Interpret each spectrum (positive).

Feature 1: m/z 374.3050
55.0549:27(C4H7+) 57.0706:10(C4H9+) 67.0548:6(C5H7+) 69.0705:38(C5H9+) 71.0861:4(C5H11+) 72.0449:5(C3H6NO+)
79.0545:3(C6H7+) 81.0703:5(C6H9+) 83.0859:17(C6H11+) 85.1020:3(C6H13+) 91.0546:9(C7H7+) 95.0858:3(C7H11+)
97.1013:10(C7H13+) 106.0654:7(C7H8N+) 107.0493:32(C7H7O+) 119.0488:5(C8H7O+) 120.8479:2 121.0647:6(C8H9O+)
121.8357:2 134.0602:6(C8H8NO+) 134.9217:2 135.0678:13(C8H9NO+•) 152.0701:21(C8H10NO2+) 303.3228:5
374.3051:100(C24H40NO2+ (precursor))
Annotation: Ion formula probably C24H40NO2+. (p = 0.77). Elutes at 6.1 min.

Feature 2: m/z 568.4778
53.9553:15 89.0601:100 105.0695:17(C8H9+) 133.0856:60 134.0598:23 177.1122:17
223.2018:27 250.0178:15 303.3325:19 327.2014:26(C14H31O8+) 343.2728:24 344.2746:29
344.3268:17 371.3031:24 372.3059:42 372.3593:34
Annotation: Ion formula probably C30H66NO8+. (p = 0.53). Elutes at 5.9 min.

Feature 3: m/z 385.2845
57.0704:20(C4H9+) 71.0857:10(C5H11+) 83.0856:5(C6H11+) 85.1016:6(C6H13+) 109.1037:6 120.0445:6(C7H6NO+)
130.0653:28(C9H8N+) 144.0443:7(C9H6NO+) 145.0520:7 158.0599:74(C10H8NO+) 161.0708:15(C9H9N2O+) 171.0551:100(C10H7N2O+)
172.0625:6 223.1944:13 357.2887:14
Annotation: Likely formula C24H36N2O2 ([M+H]+, ion C24H37N2O2+). (p = 0.79). Elutes at 6.1 min.

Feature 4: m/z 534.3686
57.0705:15(C4H9+) 69.0704:2 71.0859:8(C5H11+) 72.0450:10(C3H6NO+) 85.1016:5(C6H13+) 107.0493:28(C7H7O+)
119.0492:2 121.0648:9(C8H9O+) 130.0652:6(C9H8N+) 132.0807:4(C9H10N+) 135.0679:7 136.0754:7(C8H10NO+)
138.8843:3 144.0804:5(C10H10N+) 148.0758:4(C9H10NO+) 150.0912:3 152.0703:20(C8H10NO2+) 156.0815:2
159.0916:35(C10H11N2+) 169.0760:5(C11H9N2+) 171.0912:4(C11H11N2+) 185.0713:5(C11H9N2O+) 186.1041:2 187.0884:2
197.0715:3 199.0862:19(C12H11N2O+) 254.2477:5(C16H32NO+) 281.2585:3 303.3325:3 330.2791:6(C22H36NO+)
332.2941:32(C22H38NO+) 348.2405:5 348.2892:100(C22H38NO2+) 375.9025:2 382.3198:10 420.5015:2
Annotation: Ion formula probably C33H48N3O3+. (p = 0.65). Elutes at 6.1 min.

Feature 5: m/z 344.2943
57.0705:34(C4H9+) 71.0862:21(C5H11+) 79.0547:5(C6H7+) 85.1017:9(C6H13+) 93.0704:5(C7H9+) 103.0547:19(C8H7+)
105.0706:7(C8H9+) 106.0650:4(C7H8N+) 118.0656:5(C8H8N+) 120.0809:23(C8H10N+) 130.0650:12(C9H8N+) 131.0493:7(C9H7O+)
144.0806:8(C10H10N+) 145.0889:6(C10H11N+•) 147.0684:5(C9H9NO+•) 148.0755:46(C9H10NO+) 153.9793:4 162.0913:12(C10H12NO+)
175.0037:4 220.9118:17 304.7484:4 344.2945:100(C23H38NO+ (precursor))
Annotation: Likely formula C23H37NO ([M+H]+, ion C23H38NO+). (p = 0.74). Elutes at 6.3 min.

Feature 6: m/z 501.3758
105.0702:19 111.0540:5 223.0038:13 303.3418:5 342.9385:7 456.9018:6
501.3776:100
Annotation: Ion formula probably C26H54NaO7+. Another ion of the same compound would help confirm this. Elutes at 6.0 min.

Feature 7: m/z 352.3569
55.0548:37(C4H7+) 57.0704:13(C4H9+) 59.9113:2 60.0449:6(C2H6NO+) 67.0547:3(C5H7+) 69.0704:56(C5H9+)
70.0655:4(C4H8N+) 71.0859:7(C5H11+) 81.0709:2 83.0860:27(C6H11+) 84.0808:6(C5H10N+) 97.1014:14(C7H13+)
111.1163:2(C8H15+) 158.1538:33(C9H20NO+) 172.1693:4(C10H22NO+) 223.1836:3 223.2050:3(C15H27O+) 352.3568:100(C23H46NO+ (precursor))
Annotation: Likely formula C23H45NO ([M+H]+, ion C23H46NO+). (p = 0.76). Elutes at 6.2 min.

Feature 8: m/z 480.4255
57.0706:25(C4H9+) 57.9388:8 71.0863:11(C5H11+) 74.0968:15 89.0602:100 127.1393:8
133.0855:56 177.1120:13 218.7658:51 239.1487:33(C10H23O6+) 256.2641:27(C16H34NO+) 284.2951:16
303.3244:17
Annotation: Ion formula probably C26H58NO6+. (p = 0.79). Elutes at 6.0 min.

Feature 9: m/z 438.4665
55.0548:4(C4H7+) 57.0705:27(C4H9+) 60.0449:3(C2H6NO+) 67.0719:2 69.0704:6(C5H9+) 70.0657:4(C4H8N+)
71.0860:12(C5H11+) 84.0808:4(C5H10N+) 85.1014:6(C6H13+) 97.1011:3(C7H13+) 186.1644:2 212.0195:3
221.1435:8 228.2323:8(C14H30NO+) 242.2470:13 256.2643:3(C16H34NO+) 303.3171:3 327.0758:3
420.4200:3 438.4669:100(C29H60NO+ (precursor))
Annotation: Likely formula C29H59NO ([M+H]+, ion C29H60NO+). (p = 0.87). Elutes at 6.1 min.

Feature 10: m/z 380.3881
55.0548:27(C4H7+) 57.0705:12(C4H9+) 69.0704:46(C5H9+) 81.0707:5(C6H9+) 83.0859:27(C6H11+) 97.1014:15(C7H13+)
101.9461:5 139.1142:5 186.1848:20(C11H24NO+) 219.0890:5 223.1985:11 252.7910:5
303.3284:8 380.3884:100(C25H50NO+ (precursor))
Annotation: Likely formula C25H49NO ([M+H]+, ion C25H50NO+). (p = 0.73). Elutes at 6.5 min.

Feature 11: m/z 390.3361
57.0705:24(C4H9+) 65.0388:2 71.0862:15(C5H11+) 82.0932:3 85.1015:4(C6H13+) 120.0444:14(C7H6NO+)
121.0398:3 121.0519:4 138.0549:65(C7H8NO2+) 244.9740:3 325.1488:2 390.3360:100(C25H44NO2+ (precursor))
Annotation: Likely formula C25H43NO2 ([M+H]+, ion C25H44NO2+). (p = 0.90). Elutes at 6.3 min.

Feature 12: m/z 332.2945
55.0548:2 57.0705:49(C4H9+) 58.0294:4(C2H4NO+) 69.0705:2 71.0861:29(C5H11+) 72.0449:2
79.0544:1 83.0710:1 83.0762:1 83.0856:1 85.1016:15(C6H13+) 91.0546:14(C7H7+)
105.0701:8(C8H9+) 117.0574:1 118.0654:3 119.0730:15(C8H9N+•) 132.0805:4(C9H10N+) 136.0756:96(C8H10NO+)
138.0550:2 150.0911:2 303.3321:1 332.2943:100(C22H38NO+ (precursor))
Annotation: Likely formula C22H37NO ([M+H]+, ion C22H38NO+). (p = 0.71). Elutes at 6.0 min.

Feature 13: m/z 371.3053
55.0547:3 57.0704:7(C4H9+) 69.0702:4 72.0450:24(C3H6NO+) 73.0471:5 74.0605:4
80.0249:3 91.0577:19 97.1014:3 130.0650:19(C9H8N+) 144.0812:16(C10H10N+) 157.0755:10(C10H9N2+)
158.0836:8 171.0915:32(C11H11N2+) 218.7720:23 248.2355:5 254.2468:3 285.0098:10
303.3433:7 353.2945:100(C24H37N2+ loss of H2O) 353.3436:5 354.3021:72 371.3043:9(C24H39N2O+ (precursor))
Annotation: Likely formula C24H38N2O ([M+H]+, ion C24H39N2O+). Class: Indoles and derivatives. (p = 0.84). Elutes at 5.9 min.

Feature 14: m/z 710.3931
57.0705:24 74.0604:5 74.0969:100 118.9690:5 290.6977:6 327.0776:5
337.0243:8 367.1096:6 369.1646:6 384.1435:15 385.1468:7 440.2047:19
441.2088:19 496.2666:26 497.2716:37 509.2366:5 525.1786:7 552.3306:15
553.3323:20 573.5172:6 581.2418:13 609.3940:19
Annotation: Low-mass fragments fit 74.0969 C4H12N+, 74.0604 C3H8NO+. Formula: undetermined. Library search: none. Elutes at 6.0 min.

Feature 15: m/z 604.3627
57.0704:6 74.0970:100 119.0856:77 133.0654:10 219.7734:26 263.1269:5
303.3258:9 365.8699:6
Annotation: Ranked ion formulas (unconfirmed): C37H50NO6+ (65% of fragment height). Under C37H50NO6+: assigned ions: 133.0654 C9H9O+, 119.0856 C9H11+, 74.0970 C4H12N+, 57.0704 C4H9+. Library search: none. Elutes at 6.0 min.

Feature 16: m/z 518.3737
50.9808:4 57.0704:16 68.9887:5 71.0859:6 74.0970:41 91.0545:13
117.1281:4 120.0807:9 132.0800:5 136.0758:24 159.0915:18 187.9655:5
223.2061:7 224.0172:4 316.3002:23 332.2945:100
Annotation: Low-mass fragments fit 159.0915 C10H11N2+, 136.0758 C8H10NO+, 120.0807 C8H10N+, 91.0545 C7H7+, 71.0859 C5H11+, 57.0704 C4H9+. Formula: undetermined. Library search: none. Elutes at 6.3 min.

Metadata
Source: Pseudomonas donghuensis
Instrument: Q Exactive HF
Study design: Non-targeted metabolomics compares Pseudomonas donghuensis SVBP6 wild type with a mutant strain, sampled at different growth phases, to find a fungistatic metabolite. Medium-only controls and blanks are included.
Genotype: wild type
Strain: SVBP6
Dataset: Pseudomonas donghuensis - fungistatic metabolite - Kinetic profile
